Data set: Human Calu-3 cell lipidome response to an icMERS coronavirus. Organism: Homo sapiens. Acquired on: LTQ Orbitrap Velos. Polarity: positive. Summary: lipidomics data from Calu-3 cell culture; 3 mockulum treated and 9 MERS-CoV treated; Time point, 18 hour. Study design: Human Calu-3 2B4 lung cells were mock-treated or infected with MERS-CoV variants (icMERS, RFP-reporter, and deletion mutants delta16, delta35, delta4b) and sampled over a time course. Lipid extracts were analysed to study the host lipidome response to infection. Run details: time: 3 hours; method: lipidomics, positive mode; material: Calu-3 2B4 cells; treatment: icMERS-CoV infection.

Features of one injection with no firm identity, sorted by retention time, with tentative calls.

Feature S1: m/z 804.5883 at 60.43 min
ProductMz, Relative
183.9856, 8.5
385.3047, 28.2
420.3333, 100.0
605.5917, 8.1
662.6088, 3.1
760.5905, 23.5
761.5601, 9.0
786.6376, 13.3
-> The ion is C47H83NO7P+. This scan alone may not settle the call.

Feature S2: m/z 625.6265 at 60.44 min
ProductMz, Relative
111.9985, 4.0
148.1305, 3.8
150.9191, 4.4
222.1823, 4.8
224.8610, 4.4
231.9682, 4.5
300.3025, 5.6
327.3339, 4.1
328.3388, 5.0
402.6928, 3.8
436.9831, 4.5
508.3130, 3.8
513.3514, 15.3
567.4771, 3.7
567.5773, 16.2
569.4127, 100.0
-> Likely inorganic or metal-containing ion. This scan alone may not settle the call.

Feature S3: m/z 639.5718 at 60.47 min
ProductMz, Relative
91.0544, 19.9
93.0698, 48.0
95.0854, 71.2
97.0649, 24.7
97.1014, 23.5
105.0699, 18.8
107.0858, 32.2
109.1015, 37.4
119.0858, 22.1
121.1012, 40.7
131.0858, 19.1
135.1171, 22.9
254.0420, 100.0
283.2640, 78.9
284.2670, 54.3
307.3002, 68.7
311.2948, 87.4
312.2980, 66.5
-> Best ion formula, uncertain: C43H75O3+.
Assigned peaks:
91.0544 C7H7+
93.0698 C7H9+
95.0854 C7H11+
97.0649 C6H9O+
97.1014 C7H13+
105.0699 C8H9+
107.0858 C8H11+
109.1015 C8H13+
119.0858 C9H11+
121.1012 C9H13+
131.0858 C10H11+
135.1171 C10H15+
283.2640 C18H35O2+
307.3002 C21H39O+
311.2948 C20H39O2+

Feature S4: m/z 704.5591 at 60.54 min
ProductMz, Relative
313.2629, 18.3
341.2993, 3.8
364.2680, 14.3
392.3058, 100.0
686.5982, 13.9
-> Best ion formula, uncertain: C39H79NO7P+. Likely class: Glycerophospholipids.

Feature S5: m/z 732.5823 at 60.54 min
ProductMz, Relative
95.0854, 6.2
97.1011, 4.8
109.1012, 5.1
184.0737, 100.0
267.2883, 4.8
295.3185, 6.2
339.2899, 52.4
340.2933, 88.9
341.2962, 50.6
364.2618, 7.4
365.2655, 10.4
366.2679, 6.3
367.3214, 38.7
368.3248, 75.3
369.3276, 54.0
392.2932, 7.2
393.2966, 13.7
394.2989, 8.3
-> Fragments with one fitting formula: 109.1012 C8H13+, 95.0854 C7H11+. Formula: undetermined. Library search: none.

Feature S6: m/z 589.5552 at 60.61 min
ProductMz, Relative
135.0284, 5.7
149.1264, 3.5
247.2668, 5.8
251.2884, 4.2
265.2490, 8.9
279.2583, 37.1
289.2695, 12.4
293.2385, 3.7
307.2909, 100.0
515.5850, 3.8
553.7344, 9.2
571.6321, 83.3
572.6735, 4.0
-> The ion is C39H73O3+. This scan alone may not settle the call. Much of the strong signal is not assigned to this ion.

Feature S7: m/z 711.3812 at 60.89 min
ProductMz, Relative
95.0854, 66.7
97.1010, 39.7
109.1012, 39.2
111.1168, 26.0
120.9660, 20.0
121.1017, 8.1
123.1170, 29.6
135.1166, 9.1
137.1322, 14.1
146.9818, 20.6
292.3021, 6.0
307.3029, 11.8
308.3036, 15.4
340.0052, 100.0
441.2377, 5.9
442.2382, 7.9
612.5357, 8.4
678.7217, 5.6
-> Fragments with one fitting formula: 137.1322 C10H17+, 135.1166 C10H15+, 123.1170 C9H15+, 121.1017 C9H13+, 111.1168 C8H15+, 109.1012 C8H13+, 97.1010 C7H13+, 95.0854 C7H11+. Formula: undetermined. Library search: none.

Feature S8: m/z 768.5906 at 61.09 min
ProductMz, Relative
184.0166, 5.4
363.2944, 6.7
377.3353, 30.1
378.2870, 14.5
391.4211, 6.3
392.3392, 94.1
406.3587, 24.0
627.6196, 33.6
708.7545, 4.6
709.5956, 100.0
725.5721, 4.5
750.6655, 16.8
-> Best ion formula, uncertain: C44H83NO7P+. This scan alone may not settle the call.

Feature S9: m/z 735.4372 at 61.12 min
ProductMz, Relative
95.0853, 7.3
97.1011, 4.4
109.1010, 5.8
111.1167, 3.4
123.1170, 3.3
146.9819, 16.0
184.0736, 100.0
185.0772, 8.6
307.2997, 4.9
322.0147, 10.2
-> Fragments with one fitting formula: 109.1010 C8H13+, 95.0853 C7H11+. Formula: undetermined. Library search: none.

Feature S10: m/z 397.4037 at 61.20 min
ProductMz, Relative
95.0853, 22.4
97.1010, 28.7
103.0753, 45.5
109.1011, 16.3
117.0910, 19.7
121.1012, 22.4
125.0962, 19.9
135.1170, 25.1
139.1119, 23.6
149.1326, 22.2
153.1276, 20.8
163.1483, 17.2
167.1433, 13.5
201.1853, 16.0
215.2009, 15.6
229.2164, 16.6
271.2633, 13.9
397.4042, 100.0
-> Likely formula C26H52O2 ([M+H]+, ion C26H53O2+). Likely class: Fatty Acyls.
Candidates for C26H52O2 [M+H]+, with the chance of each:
Methyl pentacosanoate, CCCCCCCCCCCCCCCCCCCCCCCCC(=O)OC (11%)
Ethyl tetracosanoate, CCCCCCCCCCCCCCCCCCCCCCCC(=O)OCC (4%)
octyl octadecanoate, CCCCCCCCCCCCCCCCCC(=O)OCCCCCCCC (3%)
other (82%)
Assigned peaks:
95.0853 C7H11+
97.1010 C7H13+
103.0753 C5H11O2+
109.1011 C8H13+
117.0910 C6H13O2+
121.1012 C9H13+
125.0962 C8H13O+
135.1170 C10H15+
139.1119 C9H15O+
149.1326 C11H17+
153.1276 C10H17O+
163.1483 C12H19+
167.1433 C11H19O+
201.1853 C12H25O2+
215.2009 C13H27O2+
229.2164 C14H29O2+
271.2633 C17H35O2+
397.4042 C26H53O2+ precursor

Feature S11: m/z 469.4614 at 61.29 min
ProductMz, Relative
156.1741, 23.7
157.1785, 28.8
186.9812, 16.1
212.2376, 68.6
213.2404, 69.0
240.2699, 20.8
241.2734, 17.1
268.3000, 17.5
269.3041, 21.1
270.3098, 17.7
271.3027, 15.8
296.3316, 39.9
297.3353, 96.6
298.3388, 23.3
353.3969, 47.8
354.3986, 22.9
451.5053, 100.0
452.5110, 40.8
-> Best ion formula, uncertain: C30H61O3+. This scan alone may not settle the call.

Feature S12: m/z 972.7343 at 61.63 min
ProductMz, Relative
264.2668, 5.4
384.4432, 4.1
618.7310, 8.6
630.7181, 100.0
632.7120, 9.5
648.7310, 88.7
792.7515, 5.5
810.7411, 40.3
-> The ion is C54H102NO13+. This scan alone may not settle the call.

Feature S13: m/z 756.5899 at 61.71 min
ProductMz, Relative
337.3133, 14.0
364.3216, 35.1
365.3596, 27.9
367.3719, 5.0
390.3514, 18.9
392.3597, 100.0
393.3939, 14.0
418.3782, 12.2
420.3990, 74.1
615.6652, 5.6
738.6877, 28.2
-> The ion is C43H83NO7P+. This scan alone may not settle the call.

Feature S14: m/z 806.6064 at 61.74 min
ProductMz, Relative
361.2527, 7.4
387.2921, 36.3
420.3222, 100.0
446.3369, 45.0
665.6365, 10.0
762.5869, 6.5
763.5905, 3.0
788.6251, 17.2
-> The ion is C47H85NO7P+. This scan alone may not settle the call.

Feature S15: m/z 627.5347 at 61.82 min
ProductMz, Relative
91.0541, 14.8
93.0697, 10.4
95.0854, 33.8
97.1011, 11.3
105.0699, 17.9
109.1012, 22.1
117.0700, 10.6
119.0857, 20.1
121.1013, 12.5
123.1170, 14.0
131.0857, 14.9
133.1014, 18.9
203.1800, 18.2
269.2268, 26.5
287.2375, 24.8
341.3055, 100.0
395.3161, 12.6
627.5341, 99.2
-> Best ion formula, uncertain: C41H71O4+.
Assigned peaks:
91.0541 C7H7+
93.0697 C7H9+
95.0854 C7H11+
97.1011 C7H13+
105.0699 C8H9+
109.1012 C8H13+
117.0700 C9H9+
119.0857 C9H11+
121.1013 C9H13+
123.1170 C9H15+
131.0857 C10H11+
133.1014 C10H13+
203.1800 C15H23+
269.2268 C20H29+
287.2375 C20H31O+
341.3055 C21H41O3+
395.3161 C24H43O4+
627.5341 C41H71O4+ precursor
